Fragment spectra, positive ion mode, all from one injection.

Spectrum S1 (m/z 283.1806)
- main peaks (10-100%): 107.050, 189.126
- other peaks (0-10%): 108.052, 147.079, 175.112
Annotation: Best ion formula, uncertain: C18H23N2O+. tR 4.5 min.
Fragment ions: 107.050 C7H7O+; 175.112 C12H15O+; 189.126 C13H17O+ (loss of C5H6N2)

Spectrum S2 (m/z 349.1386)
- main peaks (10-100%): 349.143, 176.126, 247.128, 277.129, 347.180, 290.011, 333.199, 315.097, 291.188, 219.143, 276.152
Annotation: Best ion formula, uncertain: C20H22NaO4+. This scan alone may not settle the call. tR 4.9 min.

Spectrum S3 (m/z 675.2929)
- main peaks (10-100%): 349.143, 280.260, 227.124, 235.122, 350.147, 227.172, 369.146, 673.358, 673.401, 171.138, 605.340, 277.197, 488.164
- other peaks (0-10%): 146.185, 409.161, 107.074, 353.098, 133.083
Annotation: Ion formula C40H44NaO8+; adduct and structure open. This scan alone may not settle the call. tR 4.9 min.
Fragment ions: 171.138 C10H19O2+; 227.124 C10H20NaO4+

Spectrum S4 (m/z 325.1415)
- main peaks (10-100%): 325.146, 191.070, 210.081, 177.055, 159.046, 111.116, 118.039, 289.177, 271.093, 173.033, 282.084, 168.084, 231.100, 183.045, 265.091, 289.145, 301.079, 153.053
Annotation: Best ion formula, uncertain: C20H21O4+. This scan alone may not settle the call. tR 4.2 min.

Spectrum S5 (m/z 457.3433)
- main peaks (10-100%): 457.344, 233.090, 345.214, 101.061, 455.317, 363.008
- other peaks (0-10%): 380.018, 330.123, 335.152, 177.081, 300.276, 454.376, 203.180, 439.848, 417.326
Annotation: [M+Na]+ of C24H51O4P, probably Tris(2-ethylhexyl)phosphate, CCCCC(CC)COP(=O)(OCC(CC)CCCC)OCC(CC)CCCC. tR 8.7 min.

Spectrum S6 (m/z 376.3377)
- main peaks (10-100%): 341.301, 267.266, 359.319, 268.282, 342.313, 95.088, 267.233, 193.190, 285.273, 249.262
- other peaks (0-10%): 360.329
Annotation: Mass differences fit H2O + NH3 to 341.301, C3H9NO2 to 285.273. tR 7.7 min.

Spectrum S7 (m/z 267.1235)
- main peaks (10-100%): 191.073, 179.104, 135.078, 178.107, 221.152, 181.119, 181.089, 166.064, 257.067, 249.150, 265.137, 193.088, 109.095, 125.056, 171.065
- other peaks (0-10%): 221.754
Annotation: Best ion formula, uncertain: C14H19O5+. This scan alone may not settle the call. Some main peaks are unassigned, so the spectrum may be mixed. tR 3.6 min.

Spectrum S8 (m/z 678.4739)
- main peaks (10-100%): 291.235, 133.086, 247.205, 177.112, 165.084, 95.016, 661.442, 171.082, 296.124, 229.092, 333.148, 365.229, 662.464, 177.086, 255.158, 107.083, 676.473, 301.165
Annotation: C35H68NO11+; most likely C35H64O11 as [M+NH4]+. No structure assigned. This scan alone may not settle the call. tR 6.4 min.
Ranked candidates for C35H64O11 [M+NH4]+: CCCCCCCCCc1ccc(OCCOCCOCCOCCOCCOCCOCCOCCOCCOCCO)cc1: 0.30; CCCCCCCCCc1ccccc1OCCOCCOCCOCCOCCOCCOCCOCCOCCOCCO: 0.10; CC(C)CCCCCCc1ccc(OCCOCCOCCOCCOCCOCCOCCOCCOCCOCCO)cc1: 0.03; CC(C)CC(C)CC(C)c1ccc(OCCOCCOCCOCCOCCOCCOCCOCCOCCOCCO)cc1: 0.03; none of these: 0.54
Fragment ions: 133.086 C6H13O3+; 177.112 C8H17O4+; 229.092 C7H17O8+; 247.205 C17H27O+; 255.158 C14H23O4+; 296.124 C15H20O6+•; 301.165 C15H25O6+; 333.148 C22H21O3+; 365.229 C21H33O5+

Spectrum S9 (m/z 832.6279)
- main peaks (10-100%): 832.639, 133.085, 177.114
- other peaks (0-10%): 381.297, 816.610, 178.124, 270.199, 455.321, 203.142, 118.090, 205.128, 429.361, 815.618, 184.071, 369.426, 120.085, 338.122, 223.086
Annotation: Best ion formula, uncertain: C42H90NO14+. This scan alone may not settle the call. tR 7.7 min.

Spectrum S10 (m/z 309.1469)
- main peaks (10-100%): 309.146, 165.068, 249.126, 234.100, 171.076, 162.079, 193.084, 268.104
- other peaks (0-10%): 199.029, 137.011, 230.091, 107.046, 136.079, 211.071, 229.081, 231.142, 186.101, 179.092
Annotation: Mass differences fit C2H4O2 to 249.126. tR 4.1 min.

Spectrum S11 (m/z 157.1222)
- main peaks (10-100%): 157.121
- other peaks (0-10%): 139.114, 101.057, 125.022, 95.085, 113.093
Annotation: C9H17O2+; most likely C9H16O2 as [M+H]+. No structure assigned. tR 3.9 min.

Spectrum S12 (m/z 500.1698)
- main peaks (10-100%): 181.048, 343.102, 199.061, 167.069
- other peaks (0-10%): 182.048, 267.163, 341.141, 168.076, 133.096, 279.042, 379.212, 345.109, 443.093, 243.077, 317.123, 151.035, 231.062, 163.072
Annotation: Candidate ion formulas, none certain: C21H30N3O9S+ (92% of fragment height). tR 3.1 min.

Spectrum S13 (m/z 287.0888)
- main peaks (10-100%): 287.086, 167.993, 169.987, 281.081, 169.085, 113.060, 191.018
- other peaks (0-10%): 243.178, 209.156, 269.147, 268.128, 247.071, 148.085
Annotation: Best ion formula, uncertain: C14H16NaO5+. This ion alone may not settle the call. tR 3.6 min.

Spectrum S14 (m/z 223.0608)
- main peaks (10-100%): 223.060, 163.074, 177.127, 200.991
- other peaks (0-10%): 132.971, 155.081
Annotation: Best ion formula, uncertain: C11H11O5+. This scan alone may not settle the call. tR 4.5 min.

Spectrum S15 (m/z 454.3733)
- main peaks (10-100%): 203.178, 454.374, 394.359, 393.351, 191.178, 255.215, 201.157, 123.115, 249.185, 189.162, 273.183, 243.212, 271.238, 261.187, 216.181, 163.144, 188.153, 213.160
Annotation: By mass alone: 163.144 C7H19N2O2+. tR 8.8 min.

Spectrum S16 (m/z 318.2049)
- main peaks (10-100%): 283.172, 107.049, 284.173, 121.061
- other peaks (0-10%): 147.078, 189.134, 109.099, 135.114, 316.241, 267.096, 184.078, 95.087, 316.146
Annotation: Ion formula C19H28NO3+; adduct and structure open. This scan alone may not settle the call. tR 4.5 min.

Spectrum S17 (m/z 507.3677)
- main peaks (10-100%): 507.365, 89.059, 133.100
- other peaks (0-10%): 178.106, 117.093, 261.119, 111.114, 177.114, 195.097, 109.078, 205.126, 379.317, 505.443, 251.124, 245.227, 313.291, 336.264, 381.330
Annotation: By mass alone: 89.059 C4H9O2+. tR 8.1 min.

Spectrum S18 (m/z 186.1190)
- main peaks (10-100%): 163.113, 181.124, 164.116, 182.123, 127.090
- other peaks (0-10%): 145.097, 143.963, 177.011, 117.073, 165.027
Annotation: No annotation. tR 3.9 min.

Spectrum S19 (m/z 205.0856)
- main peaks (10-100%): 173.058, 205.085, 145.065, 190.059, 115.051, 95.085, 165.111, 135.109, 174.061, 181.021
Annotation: Best ion formula, uncertain: C12H13O3+. This scan alone may not settle the call. Some main peaks are unassigned, so the spectrum may be mixed. tR 3.8 min.

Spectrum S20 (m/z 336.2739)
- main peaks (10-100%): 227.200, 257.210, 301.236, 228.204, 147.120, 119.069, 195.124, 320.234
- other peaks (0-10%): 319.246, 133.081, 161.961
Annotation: Best ion formula, uncertain: C17H38NO5+. tR 5.9 min.
Fragment ions: 119.069 C5H11O3+; 195.124 C8H19O5+; 227.200 C14H27O2+; 257.210 C15H29O3+ (loss of C2H9NO2); 301.236 C17H33O4+ (loss of H2O + NH3); 319.246 C17H35O5+ (loss of NH3)

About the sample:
Organism: Homo sapiens
MS platform: maXis
Preparation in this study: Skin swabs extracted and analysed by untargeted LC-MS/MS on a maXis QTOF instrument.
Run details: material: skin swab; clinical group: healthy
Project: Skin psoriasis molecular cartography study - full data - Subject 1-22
